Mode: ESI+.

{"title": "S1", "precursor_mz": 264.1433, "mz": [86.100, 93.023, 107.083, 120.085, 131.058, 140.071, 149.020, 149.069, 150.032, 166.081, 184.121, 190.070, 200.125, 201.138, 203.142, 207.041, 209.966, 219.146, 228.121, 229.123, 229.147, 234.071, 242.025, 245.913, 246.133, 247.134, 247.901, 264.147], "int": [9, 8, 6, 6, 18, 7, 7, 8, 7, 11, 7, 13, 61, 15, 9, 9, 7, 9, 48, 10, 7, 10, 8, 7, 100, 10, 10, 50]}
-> Neutral losses: H2O to 246.133, 2 H2O to 228.121. Ion formula C11H22NO6+; adduct and structure open. A better scan would help confirm this. Elutes at 1.0 min.

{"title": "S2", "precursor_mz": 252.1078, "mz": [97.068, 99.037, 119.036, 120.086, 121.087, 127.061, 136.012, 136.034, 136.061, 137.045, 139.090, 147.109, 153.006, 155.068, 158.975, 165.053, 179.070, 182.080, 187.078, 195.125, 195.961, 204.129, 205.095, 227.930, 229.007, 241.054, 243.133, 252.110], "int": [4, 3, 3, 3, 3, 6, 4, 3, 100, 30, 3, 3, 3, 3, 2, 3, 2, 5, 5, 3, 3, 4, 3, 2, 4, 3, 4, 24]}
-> [M+H]+ of C10H13N5O3; best candidate, uncertain: Deoxyadenosine, Nc1ncnc2c1ncn2C1CC(O)C(CO)O1. Elutes at 1.1 min.
Ranked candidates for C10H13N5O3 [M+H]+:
- Deoxyadenosine, Nc1ncnc2c1ncn2C1CC(O)C(CO)O1 (0.56)
- 5'-deoxyadenosine, CC1OC(n2cnc3c(N)ncnc32)C(O)C1O (0.04)
- cordycepin, Nc1ncnc2c1ncn2C1OC(CO)CC1O (0.04)
- something else (0.36)

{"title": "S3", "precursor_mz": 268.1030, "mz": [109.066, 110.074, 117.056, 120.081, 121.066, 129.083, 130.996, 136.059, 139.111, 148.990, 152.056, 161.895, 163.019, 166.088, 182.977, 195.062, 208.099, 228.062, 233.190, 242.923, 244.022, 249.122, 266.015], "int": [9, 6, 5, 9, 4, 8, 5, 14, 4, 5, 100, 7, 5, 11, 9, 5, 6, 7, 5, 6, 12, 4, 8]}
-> Tentative composition C10H14N5O4+. Elutes at 1.1 min.
Ranked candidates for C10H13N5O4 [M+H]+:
- 2'-Deoxyguanosine, N=c1nc(O)c2ncn(C3CC(O)C(CO)O3)c2[nH]1 (0.18)
- Oxetanocin G, N=c1nc(O)c2ncn(C3OC(CO)C3CO)c2[nH]1 (0.04)
- something else (0.78)

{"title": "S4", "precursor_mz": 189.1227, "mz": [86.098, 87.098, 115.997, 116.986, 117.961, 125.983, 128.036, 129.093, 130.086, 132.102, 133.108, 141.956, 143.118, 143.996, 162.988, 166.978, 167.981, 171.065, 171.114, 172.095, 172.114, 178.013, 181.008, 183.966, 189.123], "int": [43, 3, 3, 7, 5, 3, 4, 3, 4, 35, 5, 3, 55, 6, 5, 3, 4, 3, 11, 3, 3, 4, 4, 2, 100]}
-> Neutral losses: H2O to 171.114, CH2O2 to 143.118. [M+H]+ of C8H16N2O3; probably Gly-Leu, CC(C)CC(NC(=O)CN)C(=O)O or a near isomer. Likely class: Carboxylic acids and derivatives. A better scan would help confirm this. Elutes at 1.1 min.
Ranked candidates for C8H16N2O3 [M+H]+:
- Gly-Leu, CC(C)CC(NC(=O)CN)C(=O)O (0.76)
- Gly-Ile, CCC(C)C(NC(=O)CN)C(=O)O (0.03)
- something else (0.21)

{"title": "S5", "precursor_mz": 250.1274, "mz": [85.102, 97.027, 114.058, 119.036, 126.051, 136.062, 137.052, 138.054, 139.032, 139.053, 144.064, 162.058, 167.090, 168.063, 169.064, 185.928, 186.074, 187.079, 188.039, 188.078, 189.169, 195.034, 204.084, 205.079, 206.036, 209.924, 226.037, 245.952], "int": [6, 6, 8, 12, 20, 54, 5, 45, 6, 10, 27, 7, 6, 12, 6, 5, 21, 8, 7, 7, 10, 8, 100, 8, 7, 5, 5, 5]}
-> Ion formula C10H20NO6+; adduct and structure open. A better scan would help confirm this. Some main peaks are unassigned, so the spectrum may be mixed. Elutes at 1.0 min.

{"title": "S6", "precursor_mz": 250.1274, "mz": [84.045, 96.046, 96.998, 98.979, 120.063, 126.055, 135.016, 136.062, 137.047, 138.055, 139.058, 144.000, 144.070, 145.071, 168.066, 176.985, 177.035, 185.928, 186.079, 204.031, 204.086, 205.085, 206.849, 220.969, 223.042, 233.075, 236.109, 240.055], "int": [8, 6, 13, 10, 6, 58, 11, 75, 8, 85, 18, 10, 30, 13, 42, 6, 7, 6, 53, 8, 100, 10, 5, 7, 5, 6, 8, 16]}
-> Neutral losses: C2H6O to 204.086. [M+H]+ of C10H19NO6; best candidate, uncertain: CCOC1OC(CO)C(O)C(O)C1NC(C)=O. Likely class: Organooxygen compounds. Elutes at 1.0 min.
Ranked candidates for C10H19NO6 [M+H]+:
- CCOC1OC(CO)C(O)C(O)C1NC(C)=O (0.64)
- COC1OC(CO)C(O)C(OC)C1NC(C)=O (0.04)
- something else (0.32)

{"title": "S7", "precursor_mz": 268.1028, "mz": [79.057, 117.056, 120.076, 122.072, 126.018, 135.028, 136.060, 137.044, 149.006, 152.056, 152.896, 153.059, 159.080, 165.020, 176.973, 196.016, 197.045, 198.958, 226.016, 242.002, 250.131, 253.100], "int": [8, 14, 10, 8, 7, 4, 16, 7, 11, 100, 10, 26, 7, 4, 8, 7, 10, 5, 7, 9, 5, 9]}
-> Neutral losses: C5H8O4 to 136.060. Likely formula C10H13N5O4 ([M+H]+, ion C10H14N5O4+). Elutes at 1.0 min.
Ranked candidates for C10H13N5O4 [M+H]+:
- 2'-Deoxyguanosine, N=c1nc(O)c2ncn(C3CC(O)C(CO)O3)c2[nH]1 (0.13)
- Oxetanocin G, N=c1nc(O)c2ncn(C3OC(CO)C3CO)c2[nH]1 (0.05)
- something else (0.82)

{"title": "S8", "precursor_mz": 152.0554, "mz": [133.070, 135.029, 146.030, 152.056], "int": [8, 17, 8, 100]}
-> Neutral losses: NH3 to 135.029. Ion formula C5H6N5O+; adduct and structure open. Elutes at 1.1 min.

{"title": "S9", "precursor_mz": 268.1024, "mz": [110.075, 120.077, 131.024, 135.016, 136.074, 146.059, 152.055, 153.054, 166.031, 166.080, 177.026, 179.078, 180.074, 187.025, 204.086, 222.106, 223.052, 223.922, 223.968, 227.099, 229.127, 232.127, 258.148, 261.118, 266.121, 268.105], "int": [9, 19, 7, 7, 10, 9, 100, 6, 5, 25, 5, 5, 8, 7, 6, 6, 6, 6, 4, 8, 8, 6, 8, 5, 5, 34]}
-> Likely formula C10H13N5O4 ([M+H]+, ion C10H14N5O4+). Likely class: Purine nucleosides. A better scan would help confirm this. Elutes at 1.0 min.
Ranked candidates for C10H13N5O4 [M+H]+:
- 2'-Deoxyguanosine, N=c1nc(O)c2ncn(C3CC(O)C(CO)O3)c2[nH]1 (0.12)
- Oxetanocin G, N=c1nc(O)c2ncn(C3OC(CO)C3CO)c2[nH]1 (0.05)
- something else (0.83)

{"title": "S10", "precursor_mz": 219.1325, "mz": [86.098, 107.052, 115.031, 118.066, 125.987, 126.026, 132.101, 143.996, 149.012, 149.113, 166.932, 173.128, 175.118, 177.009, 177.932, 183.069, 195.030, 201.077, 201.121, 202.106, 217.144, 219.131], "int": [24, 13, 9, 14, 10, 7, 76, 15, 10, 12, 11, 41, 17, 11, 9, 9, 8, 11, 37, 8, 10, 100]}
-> Neutral losses: NH3 to 202.106, H2O to 201.121, CH2O2 to 173.128. No confident formula. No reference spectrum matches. Elutes at 1.1 min.

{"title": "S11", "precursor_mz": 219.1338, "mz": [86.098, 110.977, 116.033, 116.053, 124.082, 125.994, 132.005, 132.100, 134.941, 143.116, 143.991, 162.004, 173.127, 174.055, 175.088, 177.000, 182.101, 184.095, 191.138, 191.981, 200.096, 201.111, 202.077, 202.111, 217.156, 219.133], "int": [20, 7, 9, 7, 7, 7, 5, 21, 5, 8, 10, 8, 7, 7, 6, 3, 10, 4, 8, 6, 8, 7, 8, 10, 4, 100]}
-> Neutral losses: CH2O2 to 173.127. Likely formula C9H18N2O4 ([M+H]+, ion C9H19N2O4+). Elutes at 1.1 min.

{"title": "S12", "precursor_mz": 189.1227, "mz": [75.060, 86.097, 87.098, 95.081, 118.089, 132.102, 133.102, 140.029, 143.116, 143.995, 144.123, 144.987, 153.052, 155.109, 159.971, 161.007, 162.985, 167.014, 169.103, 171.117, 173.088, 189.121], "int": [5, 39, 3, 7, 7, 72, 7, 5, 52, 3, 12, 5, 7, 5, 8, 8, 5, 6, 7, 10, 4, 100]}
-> [M+H]+ of C8H16N2O3; probably Gly-Leu, CC(C)CC(NC(=O)CN)C(=O)O or a near isomer. Likely class: Carboxylic acids and derivatives. A better scan would help confirm this. Elutes at 1.1 min.
Ranked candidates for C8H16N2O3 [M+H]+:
- Gly-Leu, CC(C)CC(NC(=O)CN)C(=O)O (0.75)
- Gly-Ile, CCC(C)C(NC(=O)CN)C(=O)O (0.03)
- something else (0.22)

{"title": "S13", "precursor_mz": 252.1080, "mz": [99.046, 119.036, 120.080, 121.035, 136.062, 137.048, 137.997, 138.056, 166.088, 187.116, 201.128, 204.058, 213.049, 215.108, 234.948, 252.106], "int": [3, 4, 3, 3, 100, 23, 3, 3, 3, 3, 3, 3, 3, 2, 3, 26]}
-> [M+H]+ of C10H13N5O3; best candidate, uncertain: Deoxyadenosine, Nc1ncnc2c1ncn2C1CC(O)C(CO)O1. Elutes at 1.1 min.
Ranked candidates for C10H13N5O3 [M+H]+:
- Deoxyadenosine, Nc1ncnc2c1ncn2C1CC(O)C(CO)O1 (0.58)
- 5'-deoxyadenosine, CC1OC(n2cnc3c(N)ncnc32)C(O)C1O (0.04)
- cordycepin, Nc1ncnc2c1ncn2C1OC(CO)CC1O (0.04)
- something else (0.34)

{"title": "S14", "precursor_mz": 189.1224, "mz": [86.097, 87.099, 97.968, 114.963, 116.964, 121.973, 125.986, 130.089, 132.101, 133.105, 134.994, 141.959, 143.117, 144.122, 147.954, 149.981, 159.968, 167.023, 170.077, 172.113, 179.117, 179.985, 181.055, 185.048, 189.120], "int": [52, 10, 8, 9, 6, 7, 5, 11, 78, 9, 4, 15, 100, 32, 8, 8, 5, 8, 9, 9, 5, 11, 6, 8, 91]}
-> Neutral losses: CH2O2 to 143.117. By mass alone: 86.097 C5H12N+. Ranked ion formulas (unconfirmed): C8H17N2O3+, score 0.60. If right, neutral C8H16N2O3, [M+H]+. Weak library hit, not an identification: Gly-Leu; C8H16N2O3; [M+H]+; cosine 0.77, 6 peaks. Elutes at 1.1 min.

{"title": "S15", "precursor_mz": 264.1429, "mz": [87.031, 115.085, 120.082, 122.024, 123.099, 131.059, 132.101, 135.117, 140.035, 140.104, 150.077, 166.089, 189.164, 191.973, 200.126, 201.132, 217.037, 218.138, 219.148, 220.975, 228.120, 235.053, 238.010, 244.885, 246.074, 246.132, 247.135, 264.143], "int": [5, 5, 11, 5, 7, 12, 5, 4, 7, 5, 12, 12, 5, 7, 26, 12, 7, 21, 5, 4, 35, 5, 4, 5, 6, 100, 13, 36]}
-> Neutral losses: H2O to 246.132, CH2O2 to 218.138, CH2O2 + H2O to 200.126. Tentative composition C11H22NO6+. A better scan would help confirm this. Elutes at 1.0 min.

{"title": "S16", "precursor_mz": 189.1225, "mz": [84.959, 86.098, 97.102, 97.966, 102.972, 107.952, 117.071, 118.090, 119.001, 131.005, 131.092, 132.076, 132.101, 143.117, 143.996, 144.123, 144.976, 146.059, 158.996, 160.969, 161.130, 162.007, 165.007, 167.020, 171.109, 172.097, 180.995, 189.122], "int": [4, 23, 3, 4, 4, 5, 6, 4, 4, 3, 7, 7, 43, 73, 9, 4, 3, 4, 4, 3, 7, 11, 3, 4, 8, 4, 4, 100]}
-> Neutral losses: CH2O2 to 143.117. [M+H]+ of C8H16N2O3; probably Gly-Leu, CC(C)CC(NC(=O)CN)C(=O)O or a near isomer. Likely class: Carboxylic acids and derivatives. A better scan would help confirm this. Elutes at 1.1 min.
Ranked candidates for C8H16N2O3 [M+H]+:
- Gly-Leu, CC(C)CC(NC(=O)CN)C(=O)O (0.74)
- Gly-Ile, CCC(C)C(NC(=O)CN)C(=O)O (0.03)
- something else (0.23)

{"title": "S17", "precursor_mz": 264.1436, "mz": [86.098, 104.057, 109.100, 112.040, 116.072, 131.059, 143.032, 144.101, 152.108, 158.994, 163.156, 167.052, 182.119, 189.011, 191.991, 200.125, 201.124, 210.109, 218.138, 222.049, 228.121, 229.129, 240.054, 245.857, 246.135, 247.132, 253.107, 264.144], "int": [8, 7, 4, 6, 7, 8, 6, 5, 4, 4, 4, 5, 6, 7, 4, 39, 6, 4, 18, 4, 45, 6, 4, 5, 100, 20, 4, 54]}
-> Neutral losses: H2O to 246.135, CH2O2 to 218.138. Tentative composition C11H22NO6+. A better scan would help confirm this. Elutes at 0.9 min.

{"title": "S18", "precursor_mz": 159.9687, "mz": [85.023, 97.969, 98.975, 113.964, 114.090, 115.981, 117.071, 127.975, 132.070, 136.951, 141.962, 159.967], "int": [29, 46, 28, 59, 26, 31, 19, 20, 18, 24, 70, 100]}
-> Neutral losses: CH2O2 to 113.964. Tentative composition C4H2NO4S+. A better scan would help confirm this. Elutes at 1.1 min.

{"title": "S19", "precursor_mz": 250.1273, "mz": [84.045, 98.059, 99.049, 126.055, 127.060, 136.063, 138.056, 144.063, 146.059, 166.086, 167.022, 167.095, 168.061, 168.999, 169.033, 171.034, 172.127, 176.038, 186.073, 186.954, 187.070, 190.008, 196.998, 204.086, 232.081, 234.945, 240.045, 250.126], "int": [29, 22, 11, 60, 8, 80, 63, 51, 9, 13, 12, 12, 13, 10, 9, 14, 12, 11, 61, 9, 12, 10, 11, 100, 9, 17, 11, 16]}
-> Neutral losses: C2H6O to 204.086. Ion formula C10H20NO6+; adduct and structure open. A better scan would help confirm this. Elutes at 1.0 min.

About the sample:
Sample origin: Mus musculus
Mass spectrometer: maXis
Study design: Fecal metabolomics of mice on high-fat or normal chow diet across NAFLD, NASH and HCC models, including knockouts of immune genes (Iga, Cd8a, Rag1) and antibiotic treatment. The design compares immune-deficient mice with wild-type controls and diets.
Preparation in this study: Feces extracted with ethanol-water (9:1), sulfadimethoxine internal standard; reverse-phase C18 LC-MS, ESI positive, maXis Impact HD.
Strain: C57Bl/6
Health: T1d, NASH driven HCC
Genotype: Pigr knockout
Method: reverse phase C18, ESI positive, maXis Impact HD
Extract: ethanol-water (9:1)
Antibiotics: none
Time: 6 months
Material: feces
Treatment: high-fat diet
Project: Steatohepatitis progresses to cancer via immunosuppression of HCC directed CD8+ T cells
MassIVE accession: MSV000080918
